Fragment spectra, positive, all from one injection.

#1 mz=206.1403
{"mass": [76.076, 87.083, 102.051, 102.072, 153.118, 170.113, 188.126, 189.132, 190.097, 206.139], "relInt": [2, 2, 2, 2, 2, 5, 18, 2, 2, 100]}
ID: [M+H]+ of C9H19NO4; a weak lead is Dexpanthenol, CC(C)(CO)C(O)C(=O)NCCCO or something close to it. This scan alone may not settle the call. Eluted at 7.4 min.
Ranked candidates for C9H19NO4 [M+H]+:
  Dexpanthenol, CC(C)(CO)C(O)C(=O)NCCCO (0.45)
  CC(NCCCCCC(=O)O)C(O)O (0.13)
  CCCC(O)C1NC(CO)C(O)C1O (0.05)
  none of these (0.37)
Assigned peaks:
  m/z 206.139 precursor
  m/z 188.126 C9H18NO3+ (H2O lost)
  m/z 76.076 C3H10NO+

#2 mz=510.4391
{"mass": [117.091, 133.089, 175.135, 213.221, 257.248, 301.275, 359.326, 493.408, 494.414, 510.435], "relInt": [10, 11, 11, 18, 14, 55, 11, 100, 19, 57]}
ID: [M+NH4]+ of C27H56O7; a weak lead is CCCCCCCCCCCCCCCOCCOCCOCCOCCOCCOCCO or something close to it. This scan alone may not settle the call. Eluted at 7.5 min.
Ranked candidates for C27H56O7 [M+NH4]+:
  CCCCCCCCCCCCCCCOCCOCCOCCOCCOCCOCCO (0.50)
  none of these (0.50)
Assigned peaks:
  m/z 510.435 precursor
  m/z 493.408 C27H57O7+ (NH3 lost)
  m/z 257.248 C16H33O2+
  m/z 213.221 C14H29O+
  m/z 117.091 C6H13O2+

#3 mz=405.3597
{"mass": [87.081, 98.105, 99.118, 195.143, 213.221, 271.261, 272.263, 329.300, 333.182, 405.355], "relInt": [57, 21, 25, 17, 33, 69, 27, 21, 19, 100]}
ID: C23H49O5+; most likely C23H48O5 as [M+H]+. No structure assigned. This scan alone may not settle the call. Eluted at 7.7 min.
Ranked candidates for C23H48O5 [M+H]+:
  2-[2-[2-(2-pentadecoxyethoxy)ethoxy]ethoxy]ethanol, CCCCCCCCCCCCCCCOCCOCCOCCOCCO (0.27)
  none of these (0.73)
Assigned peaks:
  m/z 405.355 precursor
  m/z 271.261 C17H35O2+
  m/z 213.221 C14H29O+
  m/z 99.118 C7H15+
  m/z 87.081 C5H11O+

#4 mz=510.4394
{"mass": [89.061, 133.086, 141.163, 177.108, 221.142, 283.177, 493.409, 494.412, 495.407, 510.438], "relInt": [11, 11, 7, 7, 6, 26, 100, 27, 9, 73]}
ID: [M+NH4]+ of C27H56O7; a weak lead is CCCCCCCCCCCCCCCOCCOCCOCCOCCOCCOCCO or something close to it. Likely class: Organooxygen compounds. Eluted at 7.7 min.
Ranked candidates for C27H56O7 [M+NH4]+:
  CCCCCCCCCCCCCCCOCCOCCOCCOCCOCCOCCO (0.58)
  none of these (0.42)
Assigned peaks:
  m/z 510.438 precursor
  m/z 493.409 C27H57O7+ (NH3 lost)
  m/z 283.177 C12H27O7+
  m/z 141.163 C10H21+

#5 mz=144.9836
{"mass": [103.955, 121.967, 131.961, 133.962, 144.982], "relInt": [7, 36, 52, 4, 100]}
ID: Ion formula probably C5H2N2NaS+. This scan alone may not settle the call. Eluted at 7.7 min.

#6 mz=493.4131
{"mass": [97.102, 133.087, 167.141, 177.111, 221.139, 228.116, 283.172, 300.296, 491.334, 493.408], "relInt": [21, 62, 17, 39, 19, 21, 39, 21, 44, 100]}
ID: The ion is C27H57O7+. This scan alone may not settle the call. Eluted at 7.7 min.

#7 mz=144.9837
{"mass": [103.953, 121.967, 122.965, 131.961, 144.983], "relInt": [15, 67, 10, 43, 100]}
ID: Ion formula probably C5H2N2NaS+. This scan alone may not settle the call. Some main peaks are unassigned, so the spectrum may be mixed. Eluted at 7.8 min.

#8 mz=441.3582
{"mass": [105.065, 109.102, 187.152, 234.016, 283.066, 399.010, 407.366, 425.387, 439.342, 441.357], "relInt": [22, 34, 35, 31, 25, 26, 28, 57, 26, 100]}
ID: Ion formula probably C24H50NaO5+. This ion alone may not settle the call. Some main peaks are unassigned, so the spectrum may be mixed. Eluted at 8.1 min.

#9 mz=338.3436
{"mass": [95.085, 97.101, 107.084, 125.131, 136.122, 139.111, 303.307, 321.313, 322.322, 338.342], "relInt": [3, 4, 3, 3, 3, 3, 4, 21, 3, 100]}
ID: Tentatively the lipid FA 22:1 amide (C22H43NO, [M+H]+). Eluted at 8.4 min.
Assigned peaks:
  m/z 338.342 precursor
  m/z 321.313 C22H41O+ (NH3 lost)
  m/z 303.307 C22H39+ (H2O + NH3 lost)
  m/z 139.111 C9H15O+
  m/z 125.131 C9H17+
  m/z 107.084 C8H11+
  m/z 97.101 C7H13+
  m/z 95.085 C7H11+

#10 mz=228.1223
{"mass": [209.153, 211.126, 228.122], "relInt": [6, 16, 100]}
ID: Ion formula probably C9H19NNaO4+. This ion alone may not settle the call. Eluted at 8.5 min.

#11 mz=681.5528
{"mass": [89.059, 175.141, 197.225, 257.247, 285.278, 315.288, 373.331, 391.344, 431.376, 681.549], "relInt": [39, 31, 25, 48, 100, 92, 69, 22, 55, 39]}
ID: Small ions: 89.059 C4H9O2+. Eluted at 8.5 min.

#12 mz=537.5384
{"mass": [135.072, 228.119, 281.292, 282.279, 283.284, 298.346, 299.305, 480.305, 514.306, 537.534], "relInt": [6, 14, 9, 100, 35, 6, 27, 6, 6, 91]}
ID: [M+H]+ of C34H68N2O2; a weak lead is N-[2-(hexadecanoylamino)ethyl]hexadecanamide, CCCCCCCCCCCCCCCC(=O)NCCNC(=O)CCCCCCCCCCCCCCC or something close to it. Likely class: Fatty Acyls. Eluted at 8.8 min.
Ranked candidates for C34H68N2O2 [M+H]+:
  N-[2-(hexadecanoylamino)ethyl]hexadecanamide, CCCCCCCCCCCCCCCC(=O)NCCNC(=O)CCCCCCCCCCCCCCC (0.68)
  none of these (0.32)
Assigned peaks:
  m/z 537.534 precursor
  m/z 299.305 C18H39N2O+
  m/z 298.346 C20H44N+
  m/z 282.279 C18H36NO+
  m/z 281.292 C18H37N2+

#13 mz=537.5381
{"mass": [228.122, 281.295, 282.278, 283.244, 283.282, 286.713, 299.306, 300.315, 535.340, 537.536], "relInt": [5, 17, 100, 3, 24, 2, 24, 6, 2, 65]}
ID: [M+H]+ of C34H68N2O2; a weak lead is N-[2-(hexadecanoylamino)ethyl]hexadecanamide, CCCCCCCCCCCCCCCC(=O)NCCNC(=O)CCCCCCCCCCCCCCC or something close to it. Eluted at 8.8 min.
Ranked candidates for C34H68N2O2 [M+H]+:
  N-[2-(hexadecanoylamino)ethyl]hexadecanamide, CCCCCCCCCCCCCCCC(=O)NCCNC(=O)CCCCCCCCCCCCCCC (0.66)
  none of these (0.34)
Assigned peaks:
  m/z 537.536 precursor
  m/z 299.306 C18H39N2O+
  m/z 282.278 C18H36NO+
  m/z 281.295 C18H37N2+

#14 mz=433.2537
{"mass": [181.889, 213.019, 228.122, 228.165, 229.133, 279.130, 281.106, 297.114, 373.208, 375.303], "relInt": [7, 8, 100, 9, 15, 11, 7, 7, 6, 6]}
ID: Tentatively Dexpanthenol, CC(C)(CO)C(O)C(=O)NCCCO (C9H19NO4, [2M+Na]+). This ion alone may not settle the call. Eluted at 8.8 min.

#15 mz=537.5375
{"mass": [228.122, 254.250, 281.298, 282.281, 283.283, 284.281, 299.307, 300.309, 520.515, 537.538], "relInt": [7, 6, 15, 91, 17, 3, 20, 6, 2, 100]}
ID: [M+H]+ of C34H68N2O2; a weak lead is N-[2-(hexadecanoylamino)ethyl]hexadecanamide, CCCCCCCCCCCCCCCC(=O)NCCNC(=O)CCCCCCCCCCCCCCC or something close to it. Likely class: Fatty Acyls. Eluted at 8.8 min.
Ranked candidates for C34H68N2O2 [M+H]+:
  N-[2-(hexadecanoylamino)ethyl]hexadecanamide, CCCCCCCCCCCCCCCC(=O)NCCNC(=O)CCCCCCCCCCCCCCC (0.67)
  none of these (0.33)
Assigned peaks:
  m/z 537.538 precursor
  m/z 299.307 C18H39N2O+
  m/z 282.281 C18H36NO+
  m/z 281.298 C18H37N2+
  m/z 254.250 C16H32NO+

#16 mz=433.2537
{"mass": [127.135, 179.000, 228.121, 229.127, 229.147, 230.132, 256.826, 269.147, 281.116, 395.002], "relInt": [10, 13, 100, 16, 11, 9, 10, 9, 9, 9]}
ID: Ion formula probably C18H38N2NaO8+. This ion alone may not settle the call. Eluted at 8.8 min.
Assigned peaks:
  m/z 269.147 C11H22N2NaO4+

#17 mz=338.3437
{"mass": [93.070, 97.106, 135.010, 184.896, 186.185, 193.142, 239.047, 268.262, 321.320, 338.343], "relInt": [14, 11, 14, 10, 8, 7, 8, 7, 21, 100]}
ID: Ion formula probably C22H44NO+. This scan alone may not settle the call. Eluted at 8.9 min.

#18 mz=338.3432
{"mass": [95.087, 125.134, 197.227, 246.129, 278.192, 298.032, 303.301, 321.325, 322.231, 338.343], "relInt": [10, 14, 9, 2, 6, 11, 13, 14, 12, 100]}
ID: Ion formula probably C22H44NO+. This scan alone may not settle the call. Eluted at 8.9 min.

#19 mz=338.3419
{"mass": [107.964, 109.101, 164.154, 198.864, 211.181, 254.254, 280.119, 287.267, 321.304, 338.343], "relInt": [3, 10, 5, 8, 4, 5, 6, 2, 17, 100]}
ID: Ion formula probably C22H44NO+. This scan alone may not settle the call. Eluted at 8.9 min.

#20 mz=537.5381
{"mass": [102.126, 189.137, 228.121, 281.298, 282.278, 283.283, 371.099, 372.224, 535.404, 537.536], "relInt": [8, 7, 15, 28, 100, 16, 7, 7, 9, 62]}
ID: Ion formula probably C34H69N2O2+. This scan alone may not settle the call. Eluted at 9.0 min.
Ranked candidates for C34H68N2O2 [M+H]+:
  N-[2-(hexadecanoylamino)ethyl]hexadecanamide, CCCCCCCCCCCCCCCC(=O)NCCNC(=O)CCCCCCCCCCCCCCC (0.24)
  none of these (0.76)
Assigned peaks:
  m/z 537.536 precursor
  m/z 282.278 C18H36NO+
  m/z 281.298 C18H37N2+
  m/z 102.126 C6H16N+

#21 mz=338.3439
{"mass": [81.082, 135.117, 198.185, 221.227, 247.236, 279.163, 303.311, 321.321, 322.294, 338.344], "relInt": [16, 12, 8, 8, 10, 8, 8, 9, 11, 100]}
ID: Ion formula probably C22H44NO+. This scan alone may not settle the call. Eluted at 9.1 min.

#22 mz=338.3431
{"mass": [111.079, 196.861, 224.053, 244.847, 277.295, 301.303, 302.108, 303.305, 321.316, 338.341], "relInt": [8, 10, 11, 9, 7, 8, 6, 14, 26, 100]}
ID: Ion formula probably C22H44NO+. Eluted at 9.1 min.

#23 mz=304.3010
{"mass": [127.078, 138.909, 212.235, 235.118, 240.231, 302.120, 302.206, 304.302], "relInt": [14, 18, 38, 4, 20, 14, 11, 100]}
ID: [M]+ of C21H38N; a weak lead is Benzododecinium, CCCCCCCCCCCC[N+](C)(C)Cc1ccccc1 or something close to it. Eluted at 9.2 min.

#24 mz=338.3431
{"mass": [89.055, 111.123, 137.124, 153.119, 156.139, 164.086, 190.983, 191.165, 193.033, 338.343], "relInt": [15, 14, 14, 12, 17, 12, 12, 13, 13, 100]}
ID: Ion formula probably C22H44NO+. This scan alone may not settle the call. Some main peaks are unassigned, so the spectrum may be mixed. Eluted at 9.2 min.

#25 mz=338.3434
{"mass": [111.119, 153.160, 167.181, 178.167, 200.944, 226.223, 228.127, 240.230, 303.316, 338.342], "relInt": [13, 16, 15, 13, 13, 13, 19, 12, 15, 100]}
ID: Ion formula probably C22H44NO+. This scan alone may not settle the call. Eluted at 9.3 min.

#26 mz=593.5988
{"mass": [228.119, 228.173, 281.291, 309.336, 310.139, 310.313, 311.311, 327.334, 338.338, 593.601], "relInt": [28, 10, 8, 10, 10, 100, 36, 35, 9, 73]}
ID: Ion formula probably C38H77N2O2+. Eluted at 9.3 min.
Ranked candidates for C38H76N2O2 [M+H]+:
  CCCCCCCCCCCCCCCCCC(=O)NCCNC(=O)CCCCCCCCCCCCCCCCC (0.38)
  CC(C)CCCCCCCCCCCCCCC(=O)NCCNC(=O)CCCCCCCCCCCCCCC(C)C (0.03)
  none of these (0.59)
Assigned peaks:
  m/z 593.601 precursor
  m/z 338.338 C22H44NO+
  m/z 327.334 C20H43N2O+
  m/z 310.313 C20H40NO+

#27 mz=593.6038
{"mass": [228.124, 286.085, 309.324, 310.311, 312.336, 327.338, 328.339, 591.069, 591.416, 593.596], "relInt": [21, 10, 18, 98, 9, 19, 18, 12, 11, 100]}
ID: Ion formula probably C38H77N2O2+. This scan alone may not settle the call. Eluted at 9.3 min.
Ranked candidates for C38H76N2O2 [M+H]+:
  CCCCCCCCCCCCCCCCCC(=O)NCCNC(=O)CCCCCCCCCCCCCCCCC (0.27)
  CC(C)CCCCCCCCCCCCCCC(=O)NCCNC(=O)CCCCCCCCCCCCCCC(C)C (0.04)
  none of these (0.69)
Assigned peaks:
  m/z 593.596 precursor
  m/z 327.338 C20H43N2O+
  m/z 310.311 C20H40NO+
  m/z 309.324 C20H41N2+

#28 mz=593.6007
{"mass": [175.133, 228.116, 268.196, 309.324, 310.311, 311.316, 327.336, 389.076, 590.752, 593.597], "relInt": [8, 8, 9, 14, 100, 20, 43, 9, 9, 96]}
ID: Ion formula probably C38H77N2O2+. Eluted at 9.3 min.
Ranked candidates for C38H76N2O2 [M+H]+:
  CCCCCCCCCCCCCCCCCC(=O)NCCNC(=O)CCCCCCCCCCCCCCCCC (0.44)
  none of these (0.56)
Assigned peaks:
  m/z 593.597 precursor
  m/z 327.336 C20H43N2O+
  m/z 310.311 C20H40NO+
  m/z 309.324 C20H41N2+

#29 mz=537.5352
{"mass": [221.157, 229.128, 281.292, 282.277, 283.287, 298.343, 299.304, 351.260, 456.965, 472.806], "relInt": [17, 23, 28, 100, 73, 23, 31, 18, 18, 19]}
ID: Ion formula probably C34H69N2O2+. Eluted at 9.4 min.

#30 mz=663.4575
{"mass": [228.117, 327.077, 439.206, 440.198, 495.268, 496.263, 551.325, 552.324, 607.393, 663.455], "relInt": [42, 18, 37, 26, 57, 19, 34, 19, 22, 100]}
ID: C42H64O4P+; most likely C42H63O4P as [M+H]+. No structure assigned. Eluted at 9.5 min.

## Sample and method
Sample origin: Homo sapiens
MS platform: maXis
Preparation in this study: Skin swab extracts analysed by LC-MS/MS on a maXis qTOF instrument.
Material: skin swab extract
Study: skin swabs
